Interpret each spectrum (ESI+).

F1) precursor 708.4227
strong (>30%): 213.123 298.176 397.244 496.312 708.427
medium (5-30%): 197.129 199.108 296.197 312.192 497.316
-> [M+H]+ of C34H57N7O9; probably CC(C)C(NC(=O)C(NC(=O)C1CCCN1C(=O)C(N)C(C)O)C(C)C)C(=O)NC(C(=O)N1CCCC1C(=O)N1CCCC1C(=O)O)C(C)C or a near isomer. Likely class: Polypeptides. Elutes at 4.8 min.
Structure candidates for C34H57N7O9 [M+H]+, most likely first: CC(C)C(NC(=O)C(NC(=O)C1CCCN1C(=O)C(N)C(C)O)C(C)C)C(=O)NC(C(=O)N1CCCC1C(=O)N1CCCC1C(=O)O)C(C)C (0.78) | something else (0.22)
Peaks: 708.427 precursor | 213.123 C10H17N2O3+ | 199.108 C9H15N2O3+ | 197.129 C10H17N2O2+

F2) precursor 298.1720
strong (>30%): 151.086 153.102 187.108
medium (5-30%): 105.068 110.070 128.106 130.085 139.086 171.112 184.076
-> Formula candidates: C14H24N3O4+ (score 0.84, explains 93%). The first would be C14H23N3O4 as [M+H]+. Assuming C14H24N3O4+: assigned ions: 187.108 C8H15N2O3+, 184.076 C12H10NO+, 171.112 C8H15N2O2+, 153.102 C8H13N2O+, 151.086 C8H11N2O+, 139.086 C7H11N2O+, 130.085 C6H12NO2+, 128.106 C7H14NO+, 110.070 C5H8N3+, 105.068 C8H9+. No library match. Elutes at 4.8 min.

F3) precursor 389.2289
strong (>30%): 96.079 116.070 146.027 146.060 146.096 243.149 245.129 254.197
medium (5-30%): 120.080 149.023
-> By mass alone: 116.070 C5H10NO2+. Formula: undetermined. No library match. Elutes at 4.8 min.

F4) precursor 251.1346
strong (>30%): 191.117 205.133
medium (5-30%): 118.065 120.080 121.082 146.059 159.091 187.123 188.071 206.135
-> Formula candidates: C13H19N2O3+ (score 0.11, explains 83%). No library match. Elutes at 4.8 min.

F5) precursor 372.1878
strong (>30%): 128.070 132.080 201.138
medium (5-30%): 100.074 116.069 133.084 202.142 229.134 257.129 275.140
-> Tentative composition C20H26N3O4+. Elutes at 4.9 min.
Peaks: 257.129 C15H17N2O2+ | 229.134 C14H17N2O+ | 201.138 C13H17N2+ | 132.080 C9H10N+ | 128.070 C6H10NO2+ | 116.069 C5H10NO2+ | 100.074 C5H10NO+

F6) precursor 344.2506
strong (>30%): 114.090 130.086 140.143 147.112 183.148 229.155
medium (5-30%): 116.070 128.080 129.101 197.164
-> Tentative composition C17H34N3O4+. This scan alone may not settle the call. Elutes at 5.0 min.
Peaks: 197.164 C11H21N2O+ | 183.148 C10H19N2O+ | 147.112 C6H15N2O2+ | 140.143 C9H18N+ | 130.086 C6H12NO2+ | 128.080 C5H10N3O+ | 116.070 C5H10NO2+ | 114.090 C6H12NO+

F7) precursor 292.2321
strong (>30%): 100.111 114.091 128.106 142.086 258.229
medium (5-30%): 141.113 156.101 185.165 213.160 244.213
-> By mass alone: 100.111 C6H14N+. Formula: undetermined. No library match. Elutes at 5.0 min.

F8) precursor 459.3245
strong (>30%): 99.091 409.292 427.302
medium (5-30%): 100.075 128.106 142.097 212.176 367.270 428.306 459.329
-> Precursor loses CH4O to 427.302. By mass alone: 99.091 C5H11N2+. Formula: undetermined. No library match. Elutes at 5.0 min.

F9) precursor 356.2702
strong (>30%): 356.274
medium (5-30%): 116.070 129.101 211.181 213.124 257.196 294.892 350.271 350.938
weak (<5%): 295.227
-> By mass alone: 116.070 C5H10NO2+. Formula: undetermined. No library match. Elutes at 5.0 min.

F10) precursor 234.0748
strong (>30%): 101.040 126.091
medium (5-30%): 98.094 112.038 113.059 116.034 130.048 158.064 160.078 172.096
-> Tentative composition C12H12NO4+. This scan alone may not settle the call. Elutes at 5.0 min.

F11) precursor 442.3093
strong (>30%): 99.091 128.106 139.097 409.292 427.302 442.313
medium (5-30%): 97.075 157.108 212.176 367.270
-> By mass alone: 99.091 C5H11N2+. Formula: undetermined. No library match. Elutes at 5.0 min.

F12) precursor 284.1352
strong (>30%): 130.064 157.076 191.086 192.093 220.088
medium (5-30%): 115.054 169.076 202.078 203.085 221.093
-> Reads as calcium adduct ion (CaC10H25N2O3Na+). Elutes at 5.1 min.

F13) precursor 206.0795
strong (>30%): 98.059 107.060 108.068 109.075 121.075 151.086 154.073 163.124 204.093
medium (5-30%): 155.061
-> Tentative composition C11H12NO3+. This scan alone may not settle the call. Some main peaks are unassigned, so the spectrum may be mixed. Elutes at 5.1 min.

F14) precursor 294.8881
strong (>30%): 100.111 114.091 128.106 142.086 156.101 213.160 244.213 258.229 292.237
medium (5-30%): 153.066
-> Formula: undetermined. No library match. Elutes at 5.1 min.

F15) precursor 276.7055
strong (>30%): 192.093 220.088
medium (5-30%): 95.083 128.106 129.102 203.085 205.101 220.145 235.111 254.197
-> Formula: undetermined. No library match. Elutes at 5.1 min.

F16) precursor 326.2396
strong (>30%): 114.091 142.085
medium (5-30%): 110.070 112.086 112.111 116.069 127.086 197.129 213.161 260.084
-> By mass alone: 116.069 C5H10NO2+, 112.111 C7H14N+. Formula candidates: C17H32N3O3+ (score 0.11, explains 92%). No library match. Elutes at 5.1 min.

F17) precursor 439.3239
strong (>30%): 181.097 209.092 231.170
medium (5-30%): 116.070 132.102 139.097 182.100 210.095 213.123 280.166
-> By mass alone: 116.070 C5H10NO2+. Formula: undetermined. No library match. Elutes at 5.2 min.

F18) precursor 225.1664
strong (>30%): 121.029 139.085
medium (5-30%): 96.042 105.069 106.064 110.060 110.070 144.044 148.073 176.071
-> Formula: undetermined. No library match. Elutes at 5.2 min.

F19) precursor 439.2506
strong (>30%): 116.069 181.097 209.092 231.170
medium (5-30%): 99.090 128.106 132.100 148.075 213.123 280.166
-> Tentative composition C21H35N4O6+. Elutes at 5.2 min.
Peaks: 213.123 C10H17N2O3+ | 209.092 C10H13N2O3+ | 181.097 C9H13N2O2+ | 148.075 C9H10NO+ | 132.100 C6H14NO2+ | 128.106 C7H14NO+ | 116.069 C5H10NO2+ | 99.090 C5H11N2+

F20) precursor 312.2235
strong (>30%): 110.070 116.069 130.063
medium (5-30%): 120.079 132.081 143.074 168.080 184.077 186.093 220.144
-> By mass alone: 116.069 C5H10NO2+. Formula: undetermined. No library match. Elutes at 5.2 min.

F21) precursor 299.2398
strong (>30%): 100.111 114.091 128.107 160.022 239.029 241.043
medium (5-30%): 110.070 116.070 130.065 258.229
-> By mass alone: 100.111 C6H14N+. Formula: undetermined. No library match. Elutes at 5.2 min.

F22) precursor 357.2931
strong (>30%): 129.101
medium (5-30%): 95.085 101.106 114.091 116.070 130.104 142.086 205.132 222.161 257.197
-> By mass alone: 116.070 C5H10NO2+, 101.106 C5H13N2+, 95.085 C7H11+. Formula: undetermined. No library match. Elutes at 5.3 min.

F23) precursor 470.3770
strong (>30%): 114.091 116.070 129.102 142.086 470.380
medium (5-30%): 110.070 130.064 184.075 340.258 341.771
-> By mass alone: 116.070 C5H10NO2+. Formula: undetermined. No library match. Elutes at 5.3 min.

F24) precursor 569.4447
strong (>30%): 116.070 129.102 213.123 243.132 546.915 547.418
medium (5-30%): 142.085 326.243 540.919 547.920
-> By mass alone: 116.070 C5H10NO2+. Formula: undetermined. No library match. Elutes at 5.3 min.

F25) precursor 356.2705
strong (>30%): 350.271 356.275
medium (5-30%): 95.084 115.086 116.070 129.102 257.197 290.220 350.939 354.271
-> By mass alone: 116.070 C5H10NO2+, 115.086 C5H11N2O+. Formula: undetermined. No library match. Elutes at 5.4 min.

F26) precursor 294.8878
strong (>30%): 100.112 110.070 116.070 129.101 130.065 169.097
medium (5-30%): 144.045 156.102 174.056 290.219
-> Formula: undetermined. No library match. Elutes at 5.4 min.

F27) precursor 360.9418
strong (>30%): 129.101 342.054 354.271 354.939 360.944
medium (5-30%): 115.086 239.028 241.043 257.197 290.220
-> By mass alone: 115.086 C5H11N2O+. Formula: undetermined. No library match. Elutes at 5.4 min.

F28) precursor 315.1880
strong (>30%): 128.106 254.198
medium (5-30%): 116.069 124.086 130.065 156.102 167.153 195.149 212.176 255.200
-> By mass alone: 116.069 C5H10NO2+. Formula candidates: C15H27N2O5+ (score 0.11, explains 85%). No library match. Elutes at 5.5 min.

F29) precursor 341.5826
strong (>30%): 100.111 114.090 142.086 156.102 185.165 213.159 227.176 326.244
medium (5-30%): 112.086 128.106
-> By mass alone: 100.111 C6H14N+. Formula: undetermined. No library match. Elutes at 5.5 min.

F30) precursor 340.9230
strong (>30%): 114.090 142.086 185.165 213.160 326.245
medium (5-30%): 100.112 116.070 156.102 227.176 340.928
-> By mass alone: 116.070 C5H10NO2+, 100.112 C6H14N+. Formula: undetermined. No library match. Elutes at 5.5 min.

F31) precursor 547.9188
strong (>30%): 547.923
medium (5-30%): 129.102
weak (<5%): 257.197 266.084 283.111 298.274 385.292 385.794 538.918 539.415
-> Formula: undetermined. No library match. Elutes at 5.6 min.

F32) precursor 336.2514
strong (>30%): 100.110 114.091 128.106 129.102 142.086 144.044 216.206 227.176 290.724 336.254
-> Tentative composition C20H34NO3+. This scan alone may not settle the call. Elutes at 5.6 min.
Peaks: 336.254 precursor | 227.176 C17H23+ | 144.044 C9H6NO+ | 142.086 C7H12NO2+ | 128.106 C7H14NO+ | 114.091 C6H12NO+ | 100.110 C6H14N+

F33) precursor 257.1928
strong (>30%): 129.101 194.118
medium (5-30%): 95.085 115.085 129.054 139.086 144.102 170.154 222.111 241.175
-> The ion at 129.101 would be the monomer if this is a proton-bound dimer. Formula: undetermined. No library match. Elutes at 5.6 min.

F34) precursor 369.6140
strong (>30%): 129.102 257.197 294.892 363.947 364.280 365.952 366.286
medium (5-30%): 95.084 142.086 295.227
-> Formula: undetermined. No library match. Elutes at 5.6 min.

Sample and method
Source: Photorhabdus or Xenorhabdus
Mass spectrometer: impact
Preparation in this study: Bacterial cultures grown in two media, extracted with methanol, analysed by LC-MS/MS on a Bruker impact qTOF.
Method: Bruker impact qTOF LC-MS/MS
Extract: methanol
Material: bacterial culture extract
Study: PhotoXeno Thai screen
